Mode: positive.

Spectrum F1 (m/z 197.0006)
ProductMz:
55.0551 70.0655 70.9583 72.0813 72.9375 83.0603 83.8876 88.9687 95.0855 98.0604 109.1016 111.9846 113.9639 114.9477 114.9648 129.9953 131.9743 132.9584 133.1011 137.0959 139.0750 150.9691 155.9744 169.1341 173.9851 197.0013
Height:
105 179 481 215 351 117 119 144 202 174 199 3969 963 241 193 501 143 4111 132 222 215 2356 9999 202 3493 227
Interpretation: Likely inorganic or metal-containing ion. Estimated probability 0.80. tR 7.8 min.

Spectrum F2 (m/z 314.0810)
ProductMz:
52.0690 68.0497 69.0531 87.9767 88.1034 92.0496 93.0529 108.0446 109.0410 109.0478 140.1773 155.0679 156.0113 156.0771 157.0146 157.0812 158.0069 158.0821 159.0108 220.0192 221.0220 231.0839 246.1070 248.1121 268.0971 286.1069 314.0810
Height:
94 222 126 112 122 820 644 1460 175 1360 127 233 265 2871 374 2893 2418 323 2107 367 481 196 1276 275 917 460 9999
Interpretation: No formula scored well. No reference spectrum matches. tR 7.8 min.

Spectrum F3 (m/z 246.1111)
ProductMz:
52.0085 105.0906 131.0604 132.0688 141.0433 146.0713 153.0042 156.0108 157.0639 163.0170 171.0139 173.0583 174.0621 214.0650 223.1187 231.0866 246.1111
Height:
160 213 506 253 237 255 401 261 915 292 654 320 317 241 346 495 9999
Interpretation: No formula scored well. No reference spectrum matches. tR 7.9 min.

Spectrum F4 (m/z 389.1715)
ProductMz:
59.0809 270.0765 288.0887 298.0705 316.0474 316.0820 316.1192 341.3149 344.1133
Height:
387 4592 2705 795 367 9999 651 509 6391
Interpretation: Ion formula probably C20H25N2O6+. Estimated probability 0.55. tR 8.2 min.
Fragment ions: 270.0765 C15H12NO4+ | 288.0887 C18H12N2O2+• | 316.0820 C16H14NO6+ (C4H11N lost) | 316.1192 C17H18NO5+ (C3H7NO lost) | 344.1133 C18H18NO6+ (C2H7N lost)

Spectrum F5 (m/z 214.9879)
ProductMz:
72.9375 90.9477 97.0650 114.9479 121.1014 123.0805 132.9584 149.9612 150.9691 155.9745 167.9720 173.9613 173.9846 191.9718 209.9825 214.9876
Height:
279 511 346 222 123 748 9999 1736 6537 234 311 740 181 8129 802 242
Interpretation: Likely inorganic or metal-containing ion. Estimated probability 0.80. tR 8.3 min.

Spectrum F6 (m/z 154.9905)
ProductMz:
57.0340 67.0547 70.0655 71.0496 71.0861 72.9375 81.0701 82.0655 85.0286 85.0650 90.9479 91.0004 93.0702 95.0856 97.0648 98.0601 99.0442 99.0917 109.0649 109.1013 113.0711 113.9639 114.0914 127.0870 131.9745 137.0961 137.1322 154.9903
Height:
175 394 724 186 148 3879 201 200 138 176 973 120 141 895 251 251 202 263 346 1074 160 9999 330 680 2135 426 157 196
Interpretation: Likely inorganic or metal-containing ion. Estimated probability 0.80. tR 8.4 min.

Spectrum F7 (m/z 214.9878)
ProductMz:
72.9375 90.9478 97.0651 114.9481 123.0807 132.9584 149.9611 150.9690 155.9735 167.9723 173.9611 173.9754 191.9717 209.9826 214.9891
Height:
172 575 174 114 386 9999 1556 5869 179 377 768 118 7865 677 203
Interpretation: Likely inorganic or metal-containing ion. Estimated probability 0.80. tR 8.7 min.

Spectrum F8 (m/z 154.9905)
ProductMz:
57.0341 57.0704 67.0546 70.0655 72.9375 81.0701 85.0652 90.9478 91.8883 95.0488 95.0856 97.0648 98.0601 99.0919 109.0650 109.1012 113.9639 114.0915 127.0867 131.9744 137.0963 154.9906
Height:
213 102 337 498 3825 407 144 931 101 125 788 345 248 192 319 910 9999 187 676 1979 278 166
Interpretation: Reads as iron adduct ion (FeC4H7N2O+). Estimated probability 0.96. tR 8.9 min.

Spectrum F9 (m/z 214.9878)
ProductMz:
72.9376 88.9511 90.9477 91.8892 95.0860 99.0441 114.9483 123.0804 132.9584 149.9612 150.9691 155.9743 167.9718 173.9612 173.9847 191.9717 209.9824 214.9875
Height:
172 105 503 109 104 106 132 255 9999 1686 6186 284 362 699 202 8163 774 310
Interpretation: Likely inorganic or metal-containing ion. Estimated probability 0.80. tR 9.1 min.

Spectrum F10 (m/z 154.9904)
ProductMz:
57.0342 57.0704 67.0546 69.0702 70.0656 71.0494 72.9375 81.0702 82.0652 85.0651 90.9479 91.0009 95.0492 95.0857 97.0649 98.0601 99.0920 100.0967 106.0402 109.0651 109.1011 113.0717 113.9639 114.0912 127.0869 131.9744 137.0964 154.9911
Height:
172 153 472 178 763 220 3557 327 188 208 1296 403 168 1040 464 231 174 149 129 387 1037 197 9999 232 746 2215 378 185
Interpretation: Reads as iron adduct ion (FeC4H7N2O+). Estimated probability 0.96. tR 9.3 min.

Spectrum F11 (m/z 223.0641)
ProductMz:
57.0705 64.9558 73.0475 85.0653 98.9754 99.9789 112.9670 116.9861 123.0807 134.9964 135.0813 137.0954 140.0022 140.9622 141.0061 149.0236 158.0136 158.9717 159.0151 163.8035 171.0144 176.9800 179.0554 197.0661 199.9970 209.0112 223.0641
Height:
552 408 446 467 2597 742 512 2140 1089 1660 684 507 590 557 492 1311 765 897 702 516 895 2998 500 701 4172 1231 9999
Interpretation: Reads as calcium adduct ion (CaC10H15O3+). Estimated probability 0.56. tR 9.7 min.

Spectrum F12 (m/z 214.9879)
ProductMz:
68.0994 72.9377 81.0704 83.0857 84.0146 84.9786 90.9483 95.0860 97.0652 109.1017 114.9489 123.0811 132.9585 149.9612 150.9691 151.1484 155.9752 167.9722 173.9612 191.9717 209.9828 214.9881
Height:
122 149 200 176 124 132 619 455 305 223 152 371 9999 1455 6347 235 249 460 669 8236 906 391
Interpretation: Likely inorganic or metal-containing ion. Estimated probability 0.80. tR 9.9 min.

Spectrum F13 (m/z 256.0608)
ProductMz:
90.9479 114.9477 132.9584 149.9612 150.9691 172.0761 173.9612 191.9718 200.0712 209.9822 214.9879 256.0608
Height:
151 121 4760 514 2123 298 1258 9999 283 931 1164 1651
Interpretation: Likely inorganic or metal-containing ion. Estimated probability 0.80. tR 10.0 min.

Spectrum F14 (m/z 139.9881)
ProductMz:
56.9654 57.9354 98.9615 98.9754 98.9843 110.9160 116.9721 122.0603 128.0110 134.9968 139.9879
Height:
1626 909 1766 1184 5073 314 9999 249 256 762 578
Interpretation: Likely inorganic or metal-containing ion. Estimated probability 0.80. tR 10.2 min.

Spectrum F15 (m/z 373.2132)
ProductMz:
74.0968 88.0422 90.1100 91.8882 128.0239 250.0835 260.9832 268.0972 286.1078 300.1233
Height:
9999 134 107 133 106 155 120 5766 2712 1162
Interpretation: Formula candidates: C21H29N2O4+ 0.28. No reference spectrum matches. tR 10.4 min.

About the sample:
Instrument: Q Exactive
This injection: method: C18 reverse phase, positive mode, Q Exactive; run type: pooled QC
Project: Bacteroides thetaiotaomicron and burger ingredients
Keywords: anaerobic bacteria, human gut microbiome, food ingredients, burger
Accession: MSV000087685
